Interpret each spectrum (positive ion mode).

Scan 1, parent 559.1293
223.0451,2 / 224.0582,2 / 225.0416,2 / 226.0271,2 / 227.0241,2 / 263.1268,4 / 282.0412,1 / 284.9968,2 / 286.9944,2 [C10H5ClN4NaO3+] / 287.9941,1 / 299.0538,2 [C15H8N4NaO2+] / 301.0513,2 / 356.0582,2 / 357.0615,7 [C17H11ClN6Na+] / 358.0683,2 / 360.1894,3 / 373.0934,1 [C18H15ClN6Na+] / 559.1292,100 [C26H25ClN6NaO3S+ precursor]
Interpretation: Tentative composition C26H25ClN6NaO3S+. This scan alone may not settle the call. Eluted at 6.2 min.
Possible structures for C26H25ClN6O3S [M+Na]+ (probability): N#CCCN(C1CCCC1)S(=O)(=O)c1ccc(Nc2ncc3c(n2)-c2ccc(Cl)cc2NC(=O)C3)cc1 (0.08) | [C-]#[N+]CCN(C1CCCC1)S(=O)(=O)c1ccc(Nc2ncc3c(n2)-c2ccc(Cl)cc2NC(=O)C3)cc1 (0.03) | not listed (0.89)

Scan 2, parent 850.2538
223.0461,24 / 225.0261,7 / 281.0388,10 / 284.9973,21 / 285.9977,6 / 297.0703,10 / 299.0501,31 / 300.0512,9 / 301.0489,7 / 341.0078,9 / 355.0611,100 / 356.0604,32 [C14H14NO10+] / 357.0590,21 / 359.0206,34 / 360.0191,9 [C12H10NO12+] / 371.0938,34 / 372.0930,13 [C15H18NO10+] / 373.0836,10 / 429.0836,24 [C24H15NO7+•] / 430.0839,10 / 431.0807,6 [C17H19O13+] / 445.1140,9 [C22H21O10+]
Interpretation: Tentative composition C42H44NO18+. Another ion of the same compound would help confirm this. Eluted at 7.6 min.

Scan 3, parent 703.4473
196.9720,4 / 226.9342,5 / 439.1992,7 / 495.2633,69 [C28H41NaO4P+] / 496.2649,8 / 551.3270,100 / 552.3276,6 / 607.3904,79 / 608.4138,4 / 663.4512,48 / 664.4768,4 / 701.4023,17
Interpretation: Tentative composition C42H65NaO5P+. Eluted at 8.5 min.

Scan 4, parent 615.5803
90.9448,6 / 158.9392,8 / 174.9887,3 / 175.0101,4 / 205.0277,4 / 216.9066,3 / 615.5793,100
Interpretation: Reads as inorganic or metal-containing ion. This scan alone may not settle the call. Eluted at 9.0 min.

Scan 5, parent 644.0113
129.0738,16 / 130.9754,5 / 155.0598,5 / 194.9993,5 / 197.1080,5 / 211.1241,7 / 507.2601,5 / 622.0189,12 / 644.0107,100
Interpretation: Reads as inorganic or metal-containing ion. This scan alone may not settle the call. Eluted at 9.6 min.

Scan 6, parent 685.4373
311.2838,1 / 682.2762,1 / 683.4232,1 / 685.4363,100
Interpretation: The ion is C42H63NaO4P+. Another ion of the same compound would help confirm this. Eluted at 8.2 min.

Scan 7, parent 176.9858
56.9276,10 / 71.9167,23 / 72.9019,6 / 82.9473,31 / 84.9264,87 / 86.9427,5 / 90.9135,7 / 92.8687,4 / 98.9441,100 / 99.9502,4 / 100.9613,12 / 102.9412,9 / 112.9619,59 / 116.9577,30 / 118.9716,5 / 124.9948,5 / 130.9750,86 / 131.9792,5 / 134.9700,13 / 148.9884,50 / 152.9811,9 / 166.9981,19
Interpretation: Reads as inorganic or metal-containing ion. Eluted at 9.5 min.

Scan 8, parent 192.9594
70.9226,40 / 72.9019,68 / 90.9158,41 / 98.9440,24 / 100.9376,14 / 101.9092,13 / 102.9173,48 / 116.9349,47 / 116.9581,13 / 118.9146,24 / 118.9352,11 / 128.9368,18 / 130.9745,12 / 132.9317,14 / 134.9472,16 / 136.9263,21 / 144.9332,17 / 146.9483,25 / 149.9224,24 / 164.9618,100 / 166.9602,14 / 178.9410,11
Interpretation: Reads as inorganic or metal-containing ion. Eluted at 9.5 min.

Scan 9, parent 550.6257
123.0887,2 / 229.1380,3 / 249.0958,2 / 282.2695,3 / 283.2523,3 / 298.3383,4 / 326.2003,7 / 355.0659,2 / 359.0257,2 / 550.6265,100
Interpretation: Reads as inorganic or metal-containing ion. This scan alone may not settle the call. Eluted at 7.1 min.

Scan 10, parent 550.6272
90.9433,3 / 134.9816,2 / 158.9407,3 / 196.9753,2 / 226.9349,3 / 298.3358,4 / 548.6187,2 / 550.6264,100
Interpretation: Reads as inorganic or metal-containing ion. Eluted at 8.7 min.

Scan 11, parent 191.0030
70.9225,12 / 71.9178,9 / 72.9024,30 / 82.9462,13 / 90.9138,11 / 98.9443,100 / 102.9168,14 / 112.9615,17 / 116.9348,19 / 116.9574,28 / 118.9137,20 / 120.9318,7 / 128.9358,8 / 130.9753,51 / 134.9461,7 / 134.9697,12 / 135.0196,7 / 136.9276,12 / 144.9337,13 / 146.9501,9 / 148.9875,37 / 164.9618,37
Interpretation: Reads as inorganic or metal-containing ion. Eluted at 9.5 min.

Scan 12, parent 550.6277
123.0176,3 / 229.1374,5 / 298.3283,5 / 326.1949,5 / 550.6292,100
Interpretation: Reads as inorganic or metal-containing ion. This scan alone may not settle the call. Eluted at 8.0 min.

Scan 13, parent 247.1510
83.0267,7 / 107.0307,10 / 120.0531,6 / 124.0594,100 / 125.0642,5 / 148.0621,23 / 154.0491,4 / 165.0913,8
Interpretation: Unknown. Eluted at 7.2 min.

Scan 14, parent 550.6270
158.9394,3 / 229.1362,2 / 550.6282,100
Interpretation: Reads as inorganic or metal-containing ion. This scan alone may not settle the call. Eluted at 8.7 min.

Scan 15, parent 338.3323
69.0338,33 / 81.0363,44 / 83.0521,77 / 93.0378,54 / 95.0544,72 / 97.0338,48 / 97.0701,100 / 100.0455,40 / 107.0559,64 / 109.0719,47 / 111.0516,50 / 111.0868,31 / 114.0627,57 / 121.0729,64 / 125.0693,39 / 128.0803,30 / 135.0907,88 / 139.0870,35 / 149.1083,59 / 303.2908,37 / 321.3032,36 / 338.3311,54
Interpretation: Small ions: 69.0338 C4H5O+. Eluted at 6.8 min.

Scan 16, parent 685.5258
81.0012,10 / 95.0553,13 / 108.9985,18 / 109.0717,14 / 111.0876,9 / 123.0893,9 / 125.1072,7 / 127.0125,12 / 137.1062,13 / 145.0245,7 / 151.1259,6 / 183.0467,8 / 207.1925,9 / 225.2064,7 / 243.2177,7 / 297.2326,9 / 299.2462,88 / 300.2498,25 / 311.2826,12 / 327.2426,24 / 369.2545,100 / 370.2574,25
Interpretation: Small ions: 125.1072 C7H13N2+. Eluted at 7.1 min.

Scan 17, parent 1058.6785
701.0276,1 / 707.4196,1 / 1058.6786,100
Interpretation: Tentative composition C53H93N7NaO13+. This scan alone may not settle the call. Eluted at 6.4 min.

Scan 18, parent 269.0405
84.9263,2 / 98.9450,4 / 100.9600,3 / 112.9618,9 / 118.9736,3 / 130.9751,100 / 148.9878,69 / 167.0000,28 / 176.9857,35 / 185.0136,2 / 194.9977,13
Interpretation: Reads as inorganic or metal-containing ion. Eluted at 9.6 min.

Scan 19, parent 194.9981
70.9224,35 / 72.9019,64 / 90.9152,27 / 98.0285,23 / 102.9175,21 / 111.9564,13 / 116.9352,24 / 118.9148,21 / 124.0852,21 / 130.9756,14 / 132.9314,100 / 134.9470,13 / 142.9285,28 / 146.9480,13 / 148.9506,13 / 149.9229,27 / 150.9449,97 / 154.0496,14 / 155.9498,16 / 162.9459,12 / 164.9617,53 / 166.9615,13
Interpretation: Reads as inorganic or metal-containing ion. Eluted at 9.5 min.

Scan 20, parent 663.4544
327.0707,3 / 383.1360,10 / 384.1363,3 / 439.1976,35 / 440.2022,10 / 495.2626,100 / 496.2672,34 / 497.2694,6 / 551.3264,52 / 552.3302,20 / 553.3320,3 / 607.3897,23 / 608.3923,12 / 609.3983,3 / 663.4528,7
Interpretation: The ion is C42H64O4P+. This scan alone may not settle the call. Eluted at 8.4 min.

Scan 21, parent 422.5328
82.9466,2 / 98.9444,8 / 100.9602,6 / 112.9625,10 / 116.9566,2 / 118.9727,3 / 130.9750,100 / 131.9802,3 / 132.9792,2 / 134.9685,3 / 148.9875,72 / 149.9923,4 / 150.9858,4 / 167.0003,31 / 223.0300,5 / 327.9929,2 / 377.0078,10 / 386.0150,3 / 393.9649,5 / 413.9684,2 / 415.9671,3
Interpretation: Reads as inorganic or metal-containing ion. Eluted at 9.6 min.

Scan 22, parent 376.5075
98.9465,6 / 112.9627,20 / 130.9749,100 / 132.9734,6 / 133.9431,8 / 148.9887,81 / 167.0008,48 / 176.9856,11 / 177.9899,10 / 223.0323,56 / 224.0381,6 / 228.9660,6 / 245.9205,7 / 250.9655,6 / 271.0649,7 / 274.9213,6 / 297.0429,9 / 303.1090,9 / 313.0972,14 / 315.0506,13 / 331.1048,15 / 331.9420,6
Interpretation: Reads as inorganic or metal-containing ion. This scan alone may not settle the call. Eluted at 9.6 min.

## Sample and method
Source given for the study: Skin microbe isolates
Instrument: impact HD
This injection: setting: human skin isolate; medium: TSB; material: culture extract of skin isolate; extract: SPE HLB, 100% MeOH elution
Data set: Human Skin Microbiome Isolates
